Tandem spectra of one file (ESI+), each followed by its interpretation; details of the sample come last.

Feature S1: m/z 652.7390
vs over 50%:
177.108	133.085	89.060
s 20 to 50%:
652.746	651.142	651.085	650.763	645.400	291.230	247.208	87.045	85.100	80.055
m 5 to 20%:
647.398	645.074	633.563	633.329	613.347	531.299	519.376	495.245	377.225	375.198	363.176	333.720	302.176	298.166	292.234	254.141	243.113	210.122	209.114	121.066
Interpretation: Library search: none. Formula: undetermined. Fragments with one fitting formula: 89.060 C4H9O2+, 85.100 C6H13+. RT = 6.1 min

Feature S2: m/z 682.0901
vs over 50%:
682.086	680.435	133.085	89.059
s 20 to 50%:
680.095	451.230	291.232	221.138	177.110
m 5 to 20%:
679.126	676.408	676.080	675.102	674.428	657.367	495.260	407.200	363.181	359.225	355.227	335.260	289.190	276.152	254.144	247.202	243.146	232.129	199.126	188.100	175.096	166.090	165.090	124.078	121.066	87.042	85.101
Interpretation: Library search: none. Formula: undetermined. Fragments with one fitting formula: 89.059 C4H9O2+, 85.101 C6H13+. RT = 6.2 min

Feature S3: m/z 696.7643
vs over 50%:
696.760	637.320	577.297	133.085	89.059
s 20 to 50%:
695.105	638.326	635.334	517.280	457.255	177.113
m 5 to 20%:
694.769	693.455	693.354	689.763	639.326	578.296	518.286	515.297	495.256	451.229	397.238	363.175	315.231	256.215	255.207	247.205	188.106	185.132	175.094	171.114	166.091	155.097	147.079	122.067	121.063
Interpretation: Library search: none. Formula: undetermined. Fragments with one fitting formula: 89.059 C4H9O2+. RT = 6.1 min

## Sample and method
Organism or sample type: Homo sapiens
MS platform: maXis
Study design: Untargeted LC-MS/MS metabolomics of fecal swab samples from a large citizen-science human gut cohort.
Material: feces
Extract: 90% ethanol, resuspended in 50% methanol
Clinical group: unhealthy (not otherwise specified)
Project: AmericanGut3K dataset
